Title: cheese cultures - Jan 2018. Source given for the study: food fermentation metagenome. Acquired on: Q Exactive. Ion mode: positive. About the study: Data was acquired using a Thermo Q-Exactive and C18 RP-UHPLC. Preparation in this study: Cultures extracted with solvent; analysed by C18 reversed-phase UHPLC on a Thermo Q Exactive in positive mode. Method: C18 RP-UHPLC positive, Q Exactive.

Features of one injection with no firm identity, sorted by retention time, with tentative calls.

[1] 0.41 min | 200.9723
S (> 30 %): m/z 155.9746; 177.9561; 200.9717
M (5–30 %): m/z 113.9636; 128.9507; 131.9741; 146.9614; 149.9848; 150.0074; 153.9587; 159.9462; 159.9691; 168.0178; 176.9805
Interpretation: Reads as inorganic or metal-containing ion. Confidence 0.80.

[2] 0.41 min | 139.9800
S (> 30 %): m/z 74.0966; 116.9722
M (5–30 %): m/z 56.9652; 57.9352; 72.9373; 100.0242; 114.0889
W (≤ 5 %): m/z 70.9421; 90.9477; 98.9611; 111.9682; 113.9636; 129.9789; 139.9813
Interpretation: Reads as inorganic or metal-containing ion. Confidence 0.80.

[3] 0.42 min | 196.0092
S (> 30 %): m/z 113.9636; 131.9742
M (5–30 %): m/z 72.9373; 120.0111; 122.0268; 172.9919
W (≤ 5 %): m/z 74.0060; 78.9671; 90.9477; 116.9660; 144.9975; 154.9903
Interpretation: Reads as inorganic or metal-containing ion. Confidence 0.80.

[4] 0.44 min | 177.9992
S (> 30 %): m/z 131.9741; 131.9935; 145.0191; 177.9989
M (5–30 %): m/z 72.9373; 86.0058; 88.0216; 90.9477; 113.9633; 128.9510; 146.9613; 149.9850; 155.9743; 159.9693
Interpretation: Ion formula probably C5H8NO2S2+. Class: Carboxylic acids and derivatives. Confidence 0.59.
Peaks:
- 177.9989 C5H8NO2S2+ precursor
- 131.9935 C4H6NS2+
- 88.0216 C3H6NS+
- 86.0058 C3H4NS+

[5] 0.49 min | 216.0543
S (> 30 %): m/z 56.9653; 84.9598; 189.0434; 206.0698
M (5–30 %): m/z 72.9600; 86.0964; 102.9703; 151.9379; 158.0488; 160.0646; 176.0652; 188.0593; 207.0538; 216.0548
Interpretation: Probably not a sample metabolite as such: calcium adduct ion, CaC7H14NO4+. Confidence 0.83.

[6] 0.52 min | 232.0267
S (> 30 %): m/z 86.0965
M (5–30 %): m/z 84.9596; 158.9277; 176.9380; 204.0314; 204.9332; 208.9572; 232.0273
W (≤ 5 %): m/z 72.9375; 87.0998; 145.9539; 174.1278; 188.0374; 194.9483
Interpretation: Reads as inorganic or metal-containing ion. Confidence 0.80.

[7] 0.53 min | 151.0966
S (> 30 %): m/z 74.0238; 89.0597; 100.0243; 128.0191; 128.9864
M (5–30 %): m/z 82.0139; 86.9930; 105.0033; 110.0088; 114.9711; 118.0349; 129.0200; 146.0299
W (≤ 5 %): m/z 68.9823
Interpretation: Ion formula C6H15O4+; adduct and structure open. Much of the strong signal is not assigned to this ion.

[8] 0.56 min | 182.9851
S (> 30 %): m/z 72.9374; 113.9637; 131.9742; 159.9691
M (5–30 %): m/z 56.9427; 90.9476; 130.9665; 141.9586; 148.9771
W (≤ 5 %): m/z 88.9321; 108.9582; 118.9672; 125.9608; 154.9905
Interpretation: Reads as inorganic or metal-containing ion. Confidence 0.80.

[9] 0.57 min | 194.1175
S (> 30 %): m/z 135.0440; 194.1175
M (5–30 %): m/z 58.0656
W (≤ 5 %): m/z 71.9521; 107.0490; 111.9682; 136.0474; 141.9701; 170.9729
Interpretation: Likely formula C11H16NO2 ([M]+, ion C11H16NO2+). Confidence 0.88.
Candidates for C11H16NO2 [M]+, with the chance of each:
- (4-carboxyphenyl)methyl-trimethylazanium, C[N+](C)(C)Cc1ccc(C(=O)O)cc1 (57%)
- (3-carboxyphenyl)methyl-trimethylazanium, C[N+](C)(C)Cc1cccc(C(=O)O)c1 (6%)
- none of these (37%)
Peaks:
- 194.1175 C11H16NO2+ precursor
- 135.0440 C8H7O2+
- 58.0656 C3H8N+

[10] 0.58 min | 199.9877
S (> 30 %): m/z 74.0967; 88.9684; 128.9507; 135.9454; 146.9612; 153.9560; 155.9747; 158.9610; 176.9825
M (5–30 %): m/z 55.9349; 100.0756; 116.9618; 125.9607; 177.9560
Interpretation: Reads as inorganic or metal-containing ion. Confidence 0.80.

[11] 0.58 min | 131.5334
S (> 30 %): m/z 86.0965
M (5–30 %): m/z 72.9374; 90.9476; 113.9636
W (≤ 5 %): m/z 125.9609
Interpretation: Reads as inorganic or metal-containing ion. Confidence 0.80.

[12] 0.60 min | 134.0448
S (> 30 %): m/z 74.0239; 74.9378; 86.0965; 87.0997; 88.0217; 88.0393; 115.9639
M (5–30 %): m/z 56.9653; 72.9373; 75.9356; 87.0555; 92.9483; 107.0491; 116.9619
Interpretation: Ion formula C4H8NO4+; adduct and structure open. A better scan would help confirm this. Much of the strong signal is not assigned to this ion.

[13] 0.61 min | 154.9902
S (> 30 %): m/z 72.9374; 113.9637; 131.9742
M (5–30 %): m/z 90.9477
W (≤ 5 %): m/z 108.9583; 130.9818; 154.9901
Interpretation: Reads as inorganic or metal-containing ion. Confidence 0.80.

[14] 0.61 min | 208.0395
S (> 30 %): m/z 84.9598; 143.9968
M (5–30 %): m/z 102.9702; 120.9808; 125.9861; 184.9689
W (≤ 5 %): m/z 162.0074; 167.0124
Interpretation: Probably not a sample metabolite as such: calcium adduct ion, CaC7H10N3O2+. Confidence 0.80.

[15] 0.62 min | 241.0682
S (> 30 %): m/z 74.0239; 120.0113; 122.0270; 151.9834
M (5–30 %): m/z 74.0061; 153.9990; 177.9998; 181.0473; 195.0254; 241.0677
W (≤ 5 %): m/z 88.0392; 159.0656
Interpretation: Ion formula C9H14NaO6+; adduct and structure open. A better scan would help confirm this. Much of the strong signal is not assigned to this ion.

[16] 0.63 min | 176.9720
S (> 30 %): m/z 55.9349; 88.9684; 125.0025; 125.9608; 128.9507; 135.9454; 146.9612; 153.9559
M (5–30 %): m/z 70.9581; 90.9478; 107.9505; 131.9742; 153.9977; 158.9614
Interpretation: Reads as inorganic or metal-containing ion. Confidence 0.80.

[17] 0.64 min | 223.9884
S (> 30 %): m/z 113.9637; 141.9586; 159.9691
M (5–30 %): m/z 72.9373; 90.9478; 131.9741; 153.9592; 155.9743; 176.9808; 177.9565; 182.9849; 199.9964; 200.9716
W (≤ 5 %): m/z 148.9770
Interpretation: Reads as inorganic or metal-containing ion. Confidence 0.80.

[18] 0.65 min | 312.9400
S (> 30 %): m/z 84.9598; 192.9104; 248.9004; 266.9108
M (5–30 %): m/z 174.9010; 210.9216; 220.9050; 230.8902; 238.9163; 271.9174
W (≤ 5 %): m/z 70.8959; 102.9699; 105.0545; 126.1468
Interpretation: Reads as inorganic or metal-containing ion. Confidence 0.80.

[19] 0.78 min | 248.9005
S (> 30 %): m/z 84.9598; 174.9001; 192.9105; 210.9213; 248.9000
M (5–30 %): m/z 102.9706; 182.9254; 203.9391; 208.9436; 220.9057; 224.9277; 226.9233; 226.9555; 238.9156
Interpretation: Reads as inorganic or metal-containing ion. Confidence 0.80.

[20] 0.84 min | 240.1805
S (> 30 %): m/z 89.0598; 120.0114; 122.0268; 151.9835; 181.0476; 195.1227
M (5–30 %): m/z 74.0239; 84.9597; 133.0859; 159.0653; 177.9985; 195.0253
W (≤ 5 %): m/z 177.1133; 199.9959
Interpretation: Ion formula probably C10H26NO5+. Much of the strong signal is not assigned to this ion.

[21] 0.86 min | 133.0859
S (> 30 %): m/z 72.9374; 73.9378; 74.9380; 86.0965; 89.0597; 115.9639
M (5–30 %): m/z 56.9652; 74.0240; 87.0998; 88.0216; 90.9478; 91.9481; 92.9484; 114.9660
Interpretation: Not annotated.

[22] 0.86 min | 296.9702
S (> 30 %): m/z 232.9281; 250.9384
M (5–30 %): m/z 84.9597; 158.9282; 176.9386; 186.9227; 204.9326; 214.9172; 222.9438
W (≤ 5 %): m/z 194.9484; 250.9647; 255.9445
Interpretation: Reads as inorganic or metal-containing ion. Confidence 0.80.

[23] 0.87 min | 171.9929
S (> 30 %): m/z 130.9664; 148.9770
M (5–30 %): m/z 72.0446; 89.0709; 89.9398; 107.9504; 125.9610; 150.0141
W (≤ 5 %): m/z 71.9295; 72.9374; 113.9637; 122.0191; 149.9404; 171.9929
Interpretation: Reads as inorganic or metal-containing ion. Confidence 0.80.

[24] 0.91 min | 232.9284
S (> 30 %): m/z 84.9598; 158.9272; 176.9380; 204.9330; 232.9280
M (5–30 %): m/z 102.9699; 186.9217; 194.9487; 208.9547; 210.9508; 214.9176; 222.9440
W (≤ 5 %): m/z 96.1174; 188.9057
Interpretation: Reads as inorganic or metal-containing ion. Confidence 0.80.

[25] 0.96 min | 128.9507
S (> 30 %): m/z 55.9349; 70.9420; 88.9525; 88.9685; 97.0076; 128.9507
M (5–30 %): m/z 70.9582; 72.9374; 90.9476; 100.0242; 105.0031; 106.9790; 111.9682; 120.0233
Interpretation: Reads as inorganic or metal-containing ion. Confidence 0.80.

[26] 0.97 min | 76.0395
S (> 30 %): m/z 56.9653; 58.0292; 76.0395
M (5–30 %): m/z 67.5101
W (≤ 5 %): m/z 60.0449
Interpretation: Ion formula C2H6NO2+; adduct and structure open.

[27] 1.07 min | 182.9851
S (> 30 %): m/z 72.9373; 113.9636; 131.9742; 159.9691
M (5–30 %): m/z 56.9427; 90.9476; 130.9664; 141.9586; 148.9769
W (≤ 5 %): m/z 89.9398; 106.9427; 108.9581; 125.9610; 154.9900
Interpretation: Reads as inorganic or metal-containing ion. Confidence 0.80.

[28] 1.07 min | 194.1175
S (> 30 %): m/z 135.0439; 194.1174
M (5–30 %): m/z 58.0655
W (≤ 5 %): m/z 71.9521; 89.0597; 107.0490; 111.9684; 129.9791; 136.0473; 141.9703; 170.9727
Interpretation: Likely formula C11H16NO2 ([M]+, ion C11H16NO2+). Confidence 0.88.
Candidates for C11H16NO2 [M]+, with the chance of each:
- (4-carboxyphenyl)methyl-trimethylazanium, C[N+](C)(C)Cc1ccc(C(=O)O)cc1 (57%)
- (3-carboxyphenyl)methyl-trimethylazanium, C[N+](C)(C)Cc1cccc(C(=O)O)c1 (6%)
- none of these (37%)
Peaks:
- 194.1174 C11H16NO2+ precursor
- 135.0439 C8H7O2+
- 107.0490 C7H7O+
- 58.0655 C3H8N+

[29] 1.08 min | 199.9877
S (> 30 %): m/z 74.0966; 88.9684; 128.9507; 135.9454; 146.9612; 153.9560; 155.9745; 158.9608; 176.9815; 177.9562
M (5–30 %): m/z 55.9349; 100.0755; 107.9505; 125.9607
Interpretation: Reads as inorganic or metal-containing ion. Confidence 0.80.
